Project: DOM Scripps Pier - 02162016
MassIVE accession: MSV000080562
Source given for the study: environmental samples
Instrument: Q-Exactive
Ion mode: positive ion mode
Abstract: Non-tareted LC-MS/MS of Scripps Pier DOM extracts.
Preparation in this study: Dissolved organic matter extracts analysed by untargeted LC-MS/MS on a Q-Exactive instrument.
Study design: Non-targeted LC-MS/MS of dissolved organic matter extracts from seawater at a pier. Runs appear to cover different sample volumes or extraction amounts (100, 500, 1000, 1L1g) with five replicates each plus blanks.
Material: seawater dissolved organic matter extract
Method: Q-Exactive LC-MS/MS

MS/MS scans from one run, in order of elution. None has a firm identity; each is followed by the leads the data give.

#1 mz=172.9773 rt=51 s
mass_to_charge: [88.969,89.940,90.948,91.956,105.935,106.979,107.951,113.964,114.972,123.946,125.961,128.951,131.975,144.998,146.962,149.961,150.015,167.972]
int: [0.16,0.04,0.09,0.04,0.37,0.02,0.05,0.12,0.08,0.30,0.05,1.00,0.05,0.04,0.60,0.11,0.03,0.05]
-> Likely inorganic or metal-containing ion.

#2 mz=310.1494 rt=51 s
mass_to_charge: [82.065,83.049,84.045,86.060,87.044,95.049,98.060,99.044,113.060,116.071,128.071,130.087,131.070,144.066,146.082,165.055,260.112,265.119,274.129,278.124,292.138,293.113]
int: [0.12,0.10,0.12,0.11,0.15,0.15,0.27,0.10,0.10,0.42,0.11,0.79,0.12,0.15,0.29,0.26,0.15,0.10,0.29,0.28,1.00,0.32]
annotation: ["C5H8N+","C5H7O+","C4H6NO+","C4H8NO+","C4H7O2+","C6H7O+","C5H8NO+","C5H7O2+","C6H9O2+","C5H10NO2+","C6H10NO2+","C6H12NO2+","C6H11O3+","C6H10NO3+","C6H12NO3+","C9H9O3+","C11H18NO6+ (CH6O2 lost)",null,"C12H20NO6+ (2 H2O lost)","C11H20NO7+ (CH4O lost)",null,null]
-> C12H24NO8+; most likely C12H23NO8 as [M+H]+. No structure assigned.

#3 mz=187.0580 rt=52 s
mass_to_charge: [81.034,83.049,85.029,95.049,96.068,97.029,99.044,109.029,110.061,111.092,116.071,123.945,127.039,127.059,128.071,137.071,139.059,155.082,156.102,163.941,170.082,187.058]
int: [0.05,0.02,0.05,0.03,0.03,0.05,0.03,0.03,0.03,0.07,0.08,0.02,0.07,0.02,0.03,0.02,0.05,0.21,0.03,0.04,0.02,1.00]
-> Best ion formula, uncertain: C6H12NaO5+. This scan alone may not settle the call.
